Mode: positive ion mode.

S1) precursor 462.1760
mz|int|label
59.0500|2|
87.0446|6|C4H7O2+
91.0547|4|C7H7+
119.0493|4|C8H7O+
137.0597|100|
154.0500|9|C7H8NO3+
222.0763|2|
240.0865|47|C11H14NO5+
250.0711|5|C12H12NO5+
266.1024|7|C13H16NO5+ (C10H12O4 lost)
282.0973|23|C13H16NO6+ (C10H12O3 lost)
Interpretation: Tentative composition C23H28NO9+. RT = 6.9 min

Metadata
Species: Olea europaea
MS platform: Orbitrap Fusion
This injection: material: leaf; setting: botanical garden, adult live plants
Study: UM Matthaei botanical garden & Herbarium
